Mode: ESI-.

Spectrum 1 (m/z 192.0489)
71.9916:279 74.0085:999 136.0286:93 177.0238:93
C10H10NOS-; most likely C10H11NOS as [M-H]-. No structure assigned. Class: Benzene and substituted derivatives. This scan alone may not settle the call. (p = 0.90). Retention 2.5 min.
Candidates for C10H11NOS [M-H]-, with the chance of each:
  N-ethanethioyl-2-phenylacetamide, CC(=S)NC(=O)Cc1ccccc1 (18%)
  O=C(Cc1ccccc1)NC=CS (in silico) (9%)
  none of these (73%)
Peaks:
  71.9916 C2H2NS-
  74.0085 C2H4NS-

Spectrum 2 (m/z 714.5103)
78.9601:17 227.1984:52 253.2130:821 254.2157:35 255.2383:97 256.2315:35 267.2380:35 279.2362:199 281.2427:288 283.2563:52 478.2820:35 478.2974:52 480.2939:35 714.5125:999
Ion formula C39H73NO8P-; adduct and structure open. Retention 2.4 min.

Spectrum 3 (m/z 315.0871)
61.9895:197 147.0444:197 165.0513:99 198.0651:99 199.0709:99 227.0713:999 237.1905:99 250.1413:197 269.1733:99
Best ion formula, uncertain: C17H15O6-. (p = 0.74). Retention 2.5 min.
Peaks:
  147.0444 C9H7O2-
  227.0713 C14H11O3- (C3H4O3 lost)

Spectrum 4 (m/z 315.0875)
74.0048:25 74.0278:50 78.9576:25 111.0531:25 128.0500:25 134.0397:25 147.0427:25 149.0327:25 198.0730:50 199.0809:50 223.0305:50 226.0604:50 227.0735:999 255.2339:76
Best ion formula, uncertain: C17H15O6-. This scan alone may not settle the call. (p = 0.72). Retention 2.5 min.
Peaks:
  227.0735 C14H11O3- (C3H4O3 lost)

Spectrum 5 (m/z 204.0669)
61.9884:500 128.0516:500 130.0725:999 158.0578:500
Ion formula C11H10NO3-; adduct and structure open. Retention 2.4 min.

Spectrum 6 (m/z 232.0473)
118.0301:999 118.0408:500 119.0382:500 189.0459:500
Best ion formula, uncertain: C9H6N5O3-. This scan alone may not settle the call. (p = 0.69). Retention 2.4 min.
Candidates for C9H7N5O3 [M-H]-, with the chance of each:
  N-carbamoyl-2-oxo-1H-pyrido[3,4-b]pyrazine-3-carboxamide, NC(=O)NC(=O)c1nc2cnccc2[nH]c1=O (15%)
  none of these (85%)
Peaks:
  118.0301 C7H4NO-
  118.0408 C6H4N3-

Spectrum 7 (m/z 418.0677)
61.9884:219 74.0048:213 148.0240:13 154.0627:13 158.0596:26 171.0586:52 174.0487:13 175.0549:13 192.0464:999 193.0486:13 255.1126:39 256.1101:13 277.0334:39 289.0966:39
Tentative formulas, best first: C16H15F3N3O5S- (score 0.21, explains 100%); C20H17ClNO7- (score 0.14, explains 95%). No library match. Retention 2.5 min.

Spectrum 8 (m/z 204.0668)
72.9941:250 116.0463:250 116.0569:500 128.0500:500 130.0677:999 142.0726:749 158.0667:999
Ion formula C11H10NO3-; adduct and structure open. Much of the strong signal is not assigned to this ion. Retention 2.5 min.

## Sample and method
Species: Homo sapiens
Acquired on: ABI Sciex 6600 TripleTOF
Study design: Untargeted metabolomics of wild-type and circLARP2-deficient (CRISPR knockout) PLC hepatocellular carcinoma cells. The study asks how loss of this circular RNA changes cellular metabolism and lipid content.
Genotype: wild type
Strain: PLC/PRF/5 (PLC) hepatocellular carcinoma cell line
Material: Cultured cells
Sample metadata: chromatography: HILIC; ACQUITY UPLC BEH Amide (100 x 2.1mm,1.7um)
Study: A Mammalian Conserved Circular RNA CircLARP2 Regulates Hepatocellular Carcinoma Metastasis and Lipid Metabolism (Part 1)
